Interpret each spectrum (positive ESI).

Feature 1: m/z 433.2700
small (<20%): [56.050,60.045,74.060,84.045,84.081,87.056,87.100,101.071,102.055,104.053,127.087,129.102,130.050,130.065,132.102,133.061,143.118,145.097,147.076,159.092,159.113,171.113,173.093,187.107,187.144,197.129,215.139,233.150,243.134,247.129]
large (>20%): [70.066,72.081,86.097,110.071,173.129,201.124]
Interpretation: Ranked ion formulas (unconfirmed): C24H37N2O5+ (90% of fragment height). If C24H37N2O5+: peaks explained: 247.129 C10H19N2O5+, 243.134 C11H19N2O4+, 233.150 C10H21N2O4+, 215.139 C10H19N2O3+, 201.124 C9H17N2O3+, 197.129 C10H17N2O2+, 187.144 C9H19N2O2+, 187.107 C8H15N2O3+, 173.129 C8H17N2O2+, 173.093 C7H13N2O3+, 159.113 C7H15N2O2+, 145.097 C6H13N2O2+, 143.118 C7H15N2O+, 133.061 C4H9N2O3+, 132.102 C6H14NO2+, 102.055 C4H8NO2+, 101.071 C4H9N2O+, 86.097 C5H12N+, 84.081 C5H10N+, 84.045 C4H6NO+, 74.060 C3H8NO+, 72.081 C4H10N+, 70.066 C4H8N+, 60.045 C2H6NO+, 56.050 C3H6N+. RT 1.2 min.

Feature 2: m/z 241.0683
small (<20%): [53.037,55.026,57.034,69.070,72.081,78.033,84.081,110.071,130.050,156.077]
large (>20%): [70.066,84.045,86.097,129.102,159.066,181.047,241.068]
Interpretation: Mass differences fit C2H4O2 to 181.047. By mass alone: 159.066 C7H11O4+, 130.050 C5H8NO3+, 110.071 C5H8N3+, 84.045 C4H6NO+, 70.066 C4H8N+. Commonly read as 84.045 (glutamate or glutamine fragment), 70.066 (proline immonium), though other structures fit. RT 1.2 min.

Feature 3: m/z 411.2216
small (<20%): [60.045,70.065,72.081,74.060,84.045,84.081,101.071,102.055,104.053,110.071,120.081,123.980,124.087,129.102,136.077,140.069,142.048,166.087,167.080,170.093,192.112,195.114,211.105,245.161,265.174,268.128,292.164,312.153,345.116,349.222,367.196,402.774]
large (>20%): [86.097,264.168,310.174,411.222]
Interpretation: Likely formula C17H32N4O6 ([M+Na]+, ion C17H32N4NaO6+). RT 1.2 min.
Fragment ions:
m/z 60.045 C2H6NO+
m/z 70.065 C4H8N+
m/z 72.081 C4H10N+
m/z 74.060 C3H8NO+
m/z 84.045 C4H6NO+
m/z 84.081 C5H10N+
m/z 86.097 C5H12N+
m/z 101.071 C4H9N2O+
m/z 102.055 C4H8NO2+
m/z 110.071 C5H8N3+
m/z 120.081 C8H10N+
m/z 124.087 C6H10N3+
m/z 136.077 C8H10NO+
m/z 140.069 C5H11NNaO2+
m/z 142.048 C4H9NNaO3+
m/z 166.087 C9H12NO2+
m/z 170.093 C7H12N3O2+
m/z 211.105 C8H16N2NaO3+
m/z 245.161 C10H21N4O3+
m/z 264.168 C12H23N3NaO2+
m/z 268.128 C10H19N3NaO4+
m/z 292.164 C13H23N3NaO3+
m/z 310.174 C13H25N3NaO4+
m/z 312.153 C12H23N3NaO5+ (C5H9NO lost)
m/z 349.222 C16H30N4NaO3+ (CH2O3 lost)
m/z 367.196 C15H28N4NaO5+ (C2H4O lost)
m/z 411.222 precursor

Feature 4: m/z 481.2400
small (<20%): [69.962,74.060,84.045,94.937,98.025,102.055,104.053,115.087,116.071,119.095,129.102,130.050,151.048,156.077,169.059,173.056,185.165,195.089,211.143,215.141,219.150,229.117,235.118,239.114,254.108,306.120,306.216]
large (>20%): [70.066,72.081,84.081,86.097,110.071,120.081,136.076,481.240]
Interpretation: By mass alone: 156.077 C6H10N3O2+, 136.076 C8H10NO+, 130.050 C5H8NO3+, 120.081 C8H10N+, 116.071 C5H10NO2+, 110.071 C5H8N3+, 102.055 C4H8NO2+, 86.097 C5H12N+, 84.081 C5H10N+, 84.045 C4H6NO+, 74.060 C3H8NO+, 72.081 C4H10N+, 70.066 C4H8N+. Commonly read as 136.076 (tyrosine immonium), 120.081 (phenylalanine immonium), 110.071 (histidine immonium), though other structures fit. RT 1.2 min.

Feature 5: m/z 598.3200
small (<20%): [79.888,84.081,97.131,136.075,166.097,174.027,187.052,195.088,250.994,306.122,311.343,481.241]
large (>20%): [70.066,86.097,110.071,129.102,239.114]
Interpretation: Likely formula C26H43N7O9 ([M+H]+, ion C26H44N7O9+). RT 1.2 min.
Fragment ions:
m/z 70.066 C4H8N+
m/z 84.081 C5H10N+
m/z 86.097 C5H12N+
m/z 110.071 C5H8N3+
m/z 136.075 C8H10NO+
m/z 166.097 C8H12N3O+
m/z 195.088 C8H11N4O2+
m/z 239.114 C10H15N4O3+
m/z 481.241 C21H33N6O7+

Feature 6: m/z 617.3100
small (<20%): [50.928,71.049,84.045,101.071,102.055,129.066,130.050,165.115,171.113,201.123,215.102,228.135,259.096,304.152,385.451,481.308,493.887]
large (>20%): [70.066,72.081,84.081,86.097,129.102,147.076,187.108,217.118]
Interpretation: By mass alone: 171.113 C8H15N2O2+, 147.076 C5H11N2O3+, 130.050 C5H8NO3+, 129.066 C5H9N2O2+, 102.055 C4H8NO2+, 101.071 C4H9N2O+, 86.097 C5H12N+, 84.081 C5H10N+, 84.045 C4H6NO+, 72.081 C4H10N+, 71.049 C4H7O+, 70.066 C4H8N+. Commonly read as 86.097 (leucine or isoleucine immonium), 84.081 (lysine or pipecolate immonium), 70.066 (proline immonium), though other structures fit. Ranked ion formulas (unconfirmed): C21H45N8O13+ (92% of fragment height); C29H49N2O10S+ (88% of fragment height). RT 1.2 min.

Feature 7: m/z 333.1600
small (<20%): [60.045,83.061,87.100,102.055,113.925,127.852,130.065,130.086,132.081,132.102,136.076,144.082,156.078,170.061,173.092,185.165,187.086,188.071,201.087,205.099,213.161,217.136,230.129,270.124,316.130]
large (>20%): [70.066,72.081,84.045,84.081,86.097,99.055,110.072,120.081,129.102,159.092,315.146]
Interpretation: Ranked ion formulas (unconfirmed): C21H21N2O2+ (80% of fragment height); C13H25N4O4S+ (95% of fragment height). Top candidate: [M+H]+ of C21H20N2O2. If C21H21N2O2+: peaks explained: 188.071 C11H10NO2+, 187.086 C11H11N2O+, 170.061 C11H8NO+, 159.092 C10H11N2+, 136.076 C8H10NO+, 132.081 C9H10N+, 130.086 C6H12NO2+, 130.065 C9H8N+, 120.081 C8H10N+, 102.055 C4H8NO2+, 99.055 C4H7N2O+, 86.097 C5H12N+, 84.081 C5H10N+, 84.045 C4H6NO+, 83.061 C4H7N2+, 72.081 C4H10N+, 70.066 C4H8N+, 60.045 C2H6NO+. RT 1.2 min.

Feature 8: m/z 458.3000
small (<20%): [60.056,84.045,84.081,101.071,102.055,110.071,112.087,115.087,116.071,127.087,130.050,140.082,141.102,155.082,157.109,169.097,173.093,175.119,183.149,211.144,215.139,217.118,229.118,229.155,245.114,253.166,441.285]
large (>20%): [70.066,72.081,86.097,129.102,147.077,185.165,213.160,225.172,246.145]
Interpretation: By mass alone: 157.109 C6H13N4O+, 155.082 C7H11N2O2+, 147.077 C5H11N2O3+, 130.050 C5H8NO3+, 116.071 C5H10NO2+, 115.087 C5H11N2O+, 112.087 C5H10N3+, 110.071 C5H8N3+, 101.071 C4H9N2O+, 86.097 C5H12N+, 84.081 C5H10N+, 84.045 C4H6NO+, 72.081 C4H10N+, 70.066 C4H8N+. Commonly read as 86.097 (leucine or isoleucine immonium), 84.081 (lysine or pipecolate immonium), 70.066 (proline immonium), though other structures fit. RT 1.3 min.

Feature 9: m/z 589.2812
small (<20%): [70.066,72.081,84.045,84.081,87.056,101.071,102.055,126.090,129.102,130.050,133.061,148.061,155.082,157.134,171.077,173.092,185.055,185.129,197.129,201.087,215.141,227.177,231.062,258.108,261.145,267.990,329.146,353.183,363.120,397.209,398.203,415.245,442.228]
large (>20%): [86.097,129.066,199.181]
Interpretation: Likely formula C24H40N6O11 ([M+H]+, ion C24H41N6O11+). This scan alone may not settle the call. RT 1.3 min.
Fragment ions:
m/z 70.066 C4H8N+
m/z 72.081 C4H10N+
m/z 84.045 C4H6NO+
m/z 86.097 C5H12N+
m/z 101.071 C4H9N2O+
m/z 102.055 C4H8NO2+
m/z 129.066 C5H9N2O2+
m/z 133.061 C4H9N2O3+
m/z 157.134 C8H17N2O+
m/z 173.092 C7H13N2O3+
m/z 185.055 C7H9N2O4+
m/z 197.129 C10H17N2O2+
m/z 199.181 C11H23N2O+
m/z 201.087 C8H13N2O4+
m/z 258.108 C10H16N3O5+

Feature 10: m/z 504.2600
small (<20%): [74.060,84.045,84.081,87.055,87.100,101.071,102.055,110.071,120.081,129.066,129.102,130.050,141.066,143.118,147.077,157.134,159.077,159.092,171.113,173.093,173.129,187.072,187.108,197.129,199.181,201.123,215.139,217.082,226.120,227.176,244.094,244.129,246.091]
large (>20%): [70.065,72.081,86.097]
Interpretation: By mass alone: 171.113 C8H15N2O2+, 159.077 C6H11N2O3+, 147.077 C5H11N2O3+, 143.118 C7H15N2O+, 130.050 C5H8NO3+, 120.081 C8H10N+, 110.071 C5H8N3+, 102.055 C4H8NO2+, 101.071 C4H9N2O+, 86.097 C5H12N+, 84.081 C5H10N+, 84.045 C4H6NO+, 72.081 C4H10N+, 70.065 C4H8N+. Commonly read as 86.097 (leucine or isoleucine immonium), 84.045 (glutamate or glutamine fragment), 70.065 (proline immonium), though other structures fit. RT 1.3 min.

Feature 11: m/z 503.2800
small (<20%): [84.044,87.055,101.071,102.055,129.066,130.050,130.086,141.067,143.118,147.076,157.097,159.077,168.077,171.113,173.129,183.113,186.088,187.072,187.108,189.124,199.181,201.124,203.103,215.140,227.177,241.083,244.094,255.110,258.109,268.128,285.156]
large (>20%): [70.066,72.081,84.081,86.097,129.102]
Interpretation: By mass alone: 171.113 C8H15N2O2+, 159.077 C6H11N2O3+, 147.076 C5H11N2O3+, 130.050 C5H8NO3+, 102.055 C4H8NO2+, 101.071 C4H9N2O+, 86.097 C5H12N+, 84.081 C5H10N+, 84.044 C4H6NO+, 72.081 C4H10N+, 70.066 C4H8N+. Commonly read as 86.097 (leucine or isoleucine immonium), 84.081 (lysine or pipecolate immonium), 84.044 (glutamate or glutamine fragment), though other structures fit. RT 1.3 min.

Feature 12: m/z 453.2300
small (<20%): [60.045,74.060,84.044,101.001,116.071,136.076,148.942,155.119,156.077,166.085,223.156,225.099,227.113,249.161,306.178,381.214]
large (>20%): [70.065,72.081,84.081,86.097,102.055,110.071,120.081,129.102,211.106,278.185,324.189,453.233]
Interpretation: Ion formula probably C19H34N4NaO7+. Another ion of the same compound would help confirm this. RT 1.3 min.
Fragment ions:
m/z 60.045 C2H6NO+
m/z 70.065 C4H8N+
m/z 72.081 C4H10N+
m/z 74.060 C3H8NO+
m/z 84.044 C4H6NO+
m/z 84.081 C5H10N+
m/z 86.097 C5H12N+
m/z 102.055 C4H8NO2+
m/z 110.071 C5H8N3+
m/z 116.071 C5H10NO2+
m/z 120.081 C8H10N+
m/z 136.076 C8H10NO+
m/z 155.119 C8H15N2O+
m/z 156.077 C6H10N3O2+
m/z 166.085 C7H10N4O+•
m/z 211.106 C8H16N2NaO3+
m/z 223.156 C11H19N4O+
m/z 225.099 C9H13N4O3+
m/z 227.113 C8H19O7+
m/z 278.185 C13H25N3NaO2+
m/z 324.189 C14H27N3NaO4+
m/z 381.214 C18H29N4O5+ (CH5NaO2 lost)
m/z 453.233 precursor

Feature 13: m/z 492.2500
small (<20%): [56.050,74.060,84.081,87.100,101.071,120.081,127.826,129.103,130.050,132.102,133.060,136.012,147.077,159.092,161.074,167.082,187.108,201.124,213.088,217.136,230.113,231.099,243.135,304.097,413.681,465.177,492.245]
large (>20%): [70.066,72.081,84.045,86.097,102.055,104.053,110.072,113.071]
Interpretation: Ion formula probably C20H38N5O7S+. This scan alone may not settle the call. RT 1.3 min.
Fragment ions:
m/z 56.050 C3H6N+
m/z 70.066 C4H8N+
m/z 72.081 C4H10N+
m/z 74.060 C3H8NO+
m/z 84.045 C4H6NO+
m/z 84.081 C5H10N+
m/z 86.097 C5H12N+
m/z 101.071 C4H9N2O+
m/z 102.055 C4H8NO2+
m/z 104.053 C4H10NS+
m/z 110.072 C5H8N3+
m/z 113.071 C5H9N2O+
m/z 120.081 C8H10N+
m/z 130.050 C5H8NO3+
m/z 132.102 C6H14NO2+
m/z 133.060 C4H9N2O3+
m/z 147.077 C5H11N2O3+
m/z 159.092 C10H11N2+
m/z 161.074 C6H13N2OS+
m/z 167.082 C8H11N2O2+
m/z 187.108 C8H15N2O3+
m/z 201.124 C9H17N2O3+
m/z 213.088 C9H13N2O4+
m/z 230.113 C9H16N3O4+
m/z 231.099 C9H15N2O5+
m/z 304.097 C11H18N3O5S+
m/z 492.245 precursor

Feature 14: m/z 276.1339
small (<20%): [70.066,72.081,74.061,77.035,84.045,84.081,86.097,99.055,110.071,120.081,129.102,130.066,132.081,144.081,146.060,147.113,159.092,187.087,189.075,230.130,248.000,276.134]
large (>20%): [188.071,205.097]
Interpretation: Likely Alanyl-tryptophan, CC(N)C(=O)NC(Cc1c[nH]c2ccccc12)C(=O)O or a close isomer (C14H17N3O3, [M+H]+). Class: Carboxylic acids and derivatives. RT 1.3 min.
Candidates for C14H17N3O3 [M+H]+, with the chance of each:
Alanyl-tryptophan, CC(N)C(=O)NC(Cc1c[nH]c2ccccc12)C(=O)O: 0.71
other: 0.29
Fragment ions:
m/z 70.066 C4H8N+
m/z 72.081 C4H10N+
m/z 84.045 C4H6NO+
m/z 84.081 C5H10N+
m/z 86.097 C5H12N+
m/z 99.055 C4H7N2O+
m/z 110.071 C5H8N3+
m/z 120.081 C8H10N+
m/z 146.060 C9H8NO+
m/z 159.092 C10H11N2+
m/z 188.071 C11H10NO2+ (C3H8N2O lost)
m/z 205.097 C11H13N2O2+ (C3H5NO lost)
m/z 276.134 precursor

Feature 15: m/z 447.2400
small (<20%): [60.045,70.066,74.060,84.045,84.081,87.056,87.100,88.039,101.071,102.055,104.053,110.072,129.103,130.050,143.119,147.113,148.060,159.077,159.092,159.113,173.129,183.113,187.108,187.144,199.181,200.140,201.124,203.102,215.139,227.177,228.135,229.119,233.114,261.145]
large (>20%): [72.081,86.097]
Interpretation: By mass alone: 173.129 C8H17N2O2+, 159.113 C7H15N2O2+, 110.072 C5H8N3+, 102.055 C4H8NO2+, 101.071 C4H9N2O+, 86.097 C5H12N+, 84.081 C5H10N+, 84.045 C4H6NO+, 74.060 C3H8NO+, 72.081 C4H10N+, 70.066 C4H8N+, 60.045 C2H6NO+. Commonly read as 86.097 (leucine or isoleucine immonium), 70.066 (proline immonium), though other structures fit. RT 1.3 min.

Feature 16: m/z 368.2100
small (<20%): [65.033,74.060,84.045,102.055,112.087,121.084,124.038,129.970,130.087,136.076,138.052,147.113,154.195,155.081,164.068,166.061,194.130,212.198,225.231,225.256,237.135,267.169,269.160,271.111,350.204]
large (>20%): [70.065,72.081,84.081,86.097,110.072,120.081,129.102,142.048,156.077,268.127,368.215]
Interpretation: By mass alone: 156.077 C6H10N3O2+, 155.081 C7H11N2O2+, 147.113 C6H15N2O2+, 136.076 C8H10NO+, 130.087 C6H12NO2+, 120.081 C8H10N+, 112.087 C5H10N3+, 110.072 C5H8N3+, 102.055 C4H8NO2+, 86.097 C5H12N+, 84.081 C5H10N+, 84.045 C4H6NO+, 74.060 C3H8NO+, 72.081 C4H10N+, 70.065 C4H8N+. Commonly read as 120.081 (phenylalanine immonium), 110.072 (histidine immonium), 86.097 (leucine or isoleucine immonium), though other structures fit. RT 1.3 min.

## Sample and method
Source: Mus musculus
MS platform: Q Exactive
Run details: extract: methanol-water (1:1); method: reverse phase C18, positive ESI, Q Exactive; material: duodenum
Title: ABX 3D Mouse Plates 1-16
